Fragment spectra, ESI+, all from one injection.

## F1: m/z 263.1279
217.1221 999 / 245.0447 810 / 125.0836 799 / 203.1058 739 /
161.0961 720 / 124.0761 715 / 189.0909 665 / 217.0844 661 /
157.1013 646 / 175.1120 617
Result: Mass differences fit CH2O2 to 217.1221. Fragments with one fitting formula: 161.0961 C11H13O+, 157.1013 C12H13+, 124.0761 C7H10NO+. No confident formula. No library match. Retention 236 s.

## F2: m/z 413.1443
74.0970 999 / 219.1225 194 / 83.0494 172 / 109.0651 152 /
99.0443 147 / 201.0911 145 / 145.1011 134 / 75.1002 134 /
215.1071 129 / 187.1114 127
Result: Tentative composition C19H25O10+. Retention 236 s.
Peak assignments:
83.0494 = C5H7O+
99.0443 = C5H7O2+
109.0651 = C7H9O+
145.1011 = C11H13+
187.1114 = C13H15O+
201.0911 = C13H13O2+
215.1071 = C14H15O2+
219.1225 = C10H19O5+
Structure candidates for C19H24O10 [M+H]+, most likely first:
CC=CC(OC(C)=O)C(C=CC(=O)OCC1COC(=O)C1OC(C)=O)OC(C)=O (0.10)
none of these (0.90)

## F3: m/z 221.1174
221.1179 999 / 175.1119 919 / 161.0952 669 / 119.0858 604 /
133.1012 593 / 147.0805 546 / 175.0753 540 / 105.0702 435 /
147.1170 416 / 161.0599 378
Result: Ion C13H17O3+, likely [M+H]+ of C13H16O3; structure open. Retention 236 s.
Peak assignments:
105.0702 = C8H9+
119.0858 = C9H11+
133.1012 = C10H13+ (C3H4O3 lost)
147.0805 = C10H11O+ (C3H6O2 lost)
147.1170 = C11H15+ (C2H2O3 lost)
161.0599 = C10H9O2+ (C3H8O lost)
175.0753 = C11H11O2+ (C2H6O lost)
175.1119 = C12H15O+ (CH2O2 lost)
221.1179 = C13H17O3+ precursor

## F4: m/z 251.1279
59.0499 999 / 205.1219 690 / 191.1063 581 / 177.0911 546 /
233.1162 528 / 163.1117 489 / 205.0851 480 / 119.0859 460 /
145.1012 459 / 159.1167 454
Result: Ion C14H19O4+, likely [M+H]+ of C14H18O4; structure open. Retention 238 s.
Peak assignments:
59.0499 = C3H7O+
119.0859 = C9H11+
145.1012 = C11H13+
159.1167 = C12H15+ (C2H4O4 lost)
163.1117 = C11H15O+ (C3H4O3 lost)
177.0911 = C11H13O2+ (C3H6O2 lost)
191.1063 = C12H15O2+ (C2H4O2 lost)
205.1219 = C13H17O2+ (CH2O2 lost)

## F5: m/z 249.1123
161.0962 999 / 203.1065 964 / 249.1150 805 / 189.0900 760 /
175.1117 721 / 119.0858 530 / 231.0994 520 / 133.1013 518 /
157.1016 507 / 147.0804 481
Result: Mass differences fit CH2O2 to 203.1065, C2H2O3 to 175.1117. Fragments with one fitting formula: 161.0962 C11H13O+, 157.1016 C12H13+, 133.1013 C10H13+, 119.0858 C9H11+. No confident formula. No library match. Retention 238 s.

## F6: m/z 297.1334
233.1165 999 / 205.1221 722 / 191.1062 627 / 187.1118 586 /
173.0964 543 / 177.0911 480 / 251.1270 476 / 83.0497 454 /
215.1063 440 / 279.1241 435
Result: Ion C15H21O6+, likely [M+H]+ of C15H20O6; structure open. Retention 238 s.
Peak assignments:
83.0497 = C5H7O+
173.0964 = C12H13O+
177.0911 = C11H13O2+
187.1118 = C13H15O+
205.1221 = C13H17O2+ (C2H4O4 lost)
215.1063 = C14H15O2+ (CH6O4 lost)
279.1241 = C15H19O5+ (H2O lost)

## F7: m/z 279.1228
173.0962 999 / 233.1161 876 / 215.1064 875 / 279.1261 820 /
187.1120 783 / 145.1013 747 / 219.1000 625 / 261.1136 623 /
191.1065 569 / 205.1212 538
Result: Mass differences fit H2O to 261.1136, CH2O2 + H2O to 215.1064. Fragments with one fitting formula: 173.0962 C12H13O+, 145.1013 C11H13+. No confident formula. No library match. Retention 239 s.

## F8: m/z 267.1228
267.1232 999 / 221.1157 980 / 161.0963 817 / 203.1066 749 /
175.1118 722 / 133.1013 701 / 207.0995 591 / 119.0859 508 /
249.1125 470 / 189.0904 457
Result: Ion C14H19O5+, likely [M+H]+ of C14H18O5; structure open. Retention 240 s.
Peak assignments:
119.0859 = C9H11+
133.1013 = C10H13+
161.0963 = C11H13O+
175.1118 = C12H15O+ (C2H4O4 lost)
203.1066 = C13H15O2+ (CH2O2 + H2O lost)
249.1125 = C14H17O4+ (H2O lost)
267.1232 = C14H19O5+ precursor
Structure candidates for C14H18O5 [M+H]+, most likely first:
CC1C(=O)OC2C(=O)C3(CCC(=O)O3)C(C)CCC12 (0.18)
none of these (0.82)

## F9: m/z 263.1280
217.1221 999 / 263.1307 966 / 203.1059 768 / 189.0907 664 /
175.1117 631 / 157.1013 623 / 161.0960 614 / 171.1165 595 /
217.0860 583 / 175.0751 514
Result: Mass differences fit CH2O2 to 217.1221, C2H6O to 217.0860. Fragments with one fitting formula: 157.1013 C12H13+. No confident formula. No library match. Retention 243 s.

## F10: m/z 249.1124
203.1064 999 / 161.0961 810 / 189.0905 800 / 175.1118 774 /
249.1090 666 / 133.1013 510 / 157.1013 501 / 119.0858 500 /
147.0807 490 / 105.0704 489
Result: Mass differences fit CH2O2 to 203.1064, C2H2O3 to 175.1118. Fragments with one fitting formula: 161.0961 C11H13O+, 157.1013 C12H13+, 133.1013 C10H13+, 119.0858 C9H11+, 105.0704 C8H9+. No confident formula. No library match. Retention 244 s.

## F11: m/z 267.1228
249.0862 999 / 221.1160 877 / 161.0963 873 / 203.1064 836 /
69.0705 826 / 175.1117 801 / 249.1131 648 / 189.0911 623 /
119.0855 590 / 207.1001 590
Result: Ion C14H19O5+, likely [M+H]+ of C14H18O5; structure open. Retention 246 s.
Peak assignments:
69.0705 = C5H9+
119.0855 = C9H11+
161.0963 = C11H13O+
175.1117 = C12H15O+ (C2H4O4 lost)
189.0911 = C12H13O2+ (C2H6O3 lost)
203.1064 = C13H15O2+ (CH2O2 + H2O lost)
249.1131 = C14H17O4+ (H2O lost)
Structure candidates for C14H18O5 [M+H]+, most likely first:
CC1C(=O)OC2C(=O)C3(CCC(=O)O3)C(C)CCC12 (0.18)
none of these (0.82)

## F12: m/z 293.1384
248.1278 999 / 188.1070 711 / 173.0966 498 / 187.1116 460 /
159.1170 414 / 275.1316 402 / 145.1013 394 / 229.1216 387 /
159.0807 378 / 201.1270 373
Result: Fragments with one fitting formula: 159.1170 C12H15+, 145.1013 C11H13+. No confident formula. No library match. Retention 248 s.

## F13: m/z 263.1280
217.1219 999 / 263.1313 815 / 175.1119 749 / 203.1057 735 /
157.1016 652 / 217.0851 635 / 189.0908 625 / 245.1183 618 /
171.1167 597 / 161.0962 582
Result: Mass differences fit H2O to 245.1183, CH2O2 to 217.1219. Fragments with one fitting formula: 161.0962 C11H13O+, 157.1016 C12H13+. No confident formula. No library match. Retention 249 s.

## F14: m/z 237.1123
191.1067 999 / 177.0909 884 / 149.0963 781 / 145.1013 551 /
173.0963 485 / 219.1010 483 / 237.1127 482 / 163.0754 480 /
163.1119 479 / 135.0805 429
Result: Ion C13H17O4+, likely [M+H]+ of C13H16O4; structure open. Retention 250 s.
Peak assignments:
135.0805 = C9H11O+
145.1013 = C11H13+ (C2H4O4 lost)
149.0963 = C10H13O+ (C3H4O3 lost)
163.0754 = C10H11O2+ (C3H6O2 lost)
163.1119 = C11H15O+ (C2H2O3 lost)
173.0963 = C12H13O+ (CH2O2 + H2O lost)
177.0909 = C11H13O2+ (C2H4O2 lost)
191.1067 = C12H15O2+ (CH2O2 lost)
237.1127 = C13H17O4+ precursor
Structure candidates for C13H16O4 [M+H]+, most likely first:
CC1(C)CC(=O)C2=C(C1)OC1OC(=O)CC21C (0.07)
Furanone B, CCCC1=C(C=CC(=O)O)C(=O)C(=C(C)C)O1 (0.06)
CC1(C)CC(=O)C2=C(C1)OC1(C)OC(=O)CC21 (0.05)
CC(=O)C=CC12OC1(C)C1OC1C(=O)C2(C)C (0.04)
CCC12OC(=O)CC1(C)C1CC(C=O)=CC1O2 (0.03)
none of these (0.75)

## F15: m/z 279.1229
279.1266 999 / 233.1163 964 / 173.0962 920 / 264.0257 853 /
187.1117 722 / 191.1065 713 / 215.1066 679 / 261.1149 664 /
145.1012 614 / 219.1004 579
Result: Mass differences fit CH2O2 + H2O to 215.1066. Fragments with one fitting formula: 173.0962 C12H13O+, 145.1012 C11H13+. No confident formula. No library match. Retention 250 s.

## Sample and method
Source given for the study: environmental samples
Instrument: Q Exactive HF
Preparation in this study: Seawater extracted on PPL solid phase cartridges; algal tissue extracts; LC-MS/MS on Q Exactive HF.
Material: seawater dissolved organic matter
Water position: Mid_water
Extract: PPL solid phase extraction
Setting: kelp forest site 2
Project: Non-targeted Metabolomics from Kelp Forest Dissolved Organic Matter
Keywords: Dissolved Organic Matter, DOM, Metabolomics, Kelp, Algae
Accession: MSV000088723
